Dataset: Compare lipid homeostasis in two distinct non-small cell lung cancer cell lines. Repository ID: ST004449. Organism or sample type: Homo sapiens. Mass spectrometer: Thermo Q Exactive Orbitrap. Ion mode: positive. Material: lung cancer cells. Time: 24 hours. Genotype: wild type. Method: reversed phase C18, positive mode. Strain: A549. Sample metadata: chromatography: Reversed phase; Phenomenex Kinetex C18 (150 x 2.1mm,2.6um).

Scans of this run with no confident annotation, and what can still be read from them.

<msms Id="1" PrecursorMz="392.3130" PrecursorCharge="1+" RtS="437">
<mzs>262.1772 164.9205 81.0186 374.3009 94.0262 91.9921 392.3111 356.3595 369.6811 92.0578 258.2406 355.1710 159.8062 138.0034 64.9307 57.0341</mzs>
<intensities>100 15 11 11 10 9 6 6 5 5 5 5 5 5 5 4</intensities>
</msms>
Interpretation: Mass differences fit H2O to 374.3009. Ranked ion formulas (unconfirmed): C19H42N3O5+ (52% of fragment height). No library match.

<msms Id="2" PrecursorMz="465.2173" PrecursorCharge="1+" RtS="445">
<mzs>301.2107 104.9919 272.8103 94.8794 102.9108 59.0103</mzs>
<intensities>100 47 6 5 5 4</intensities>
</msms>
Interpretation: Ranked ion formulas (unconfirmed): C28H31F2N2S+ (65% of fragment height); C25H32F3N2OS+ (65% of fragment height). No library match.

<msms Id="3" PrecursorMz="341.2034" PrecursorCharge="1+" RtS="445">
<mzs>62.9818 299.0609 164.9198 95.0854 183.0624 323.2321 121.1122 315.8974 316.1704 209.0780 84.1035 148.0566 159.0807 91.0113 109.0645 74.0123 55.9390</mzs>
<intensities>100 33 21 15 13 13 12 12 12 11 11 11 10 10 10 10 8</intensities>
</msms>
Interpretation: Small ions: 109.0645 C7H9O+, 95.0854 C7H11+. No confident formula. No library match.
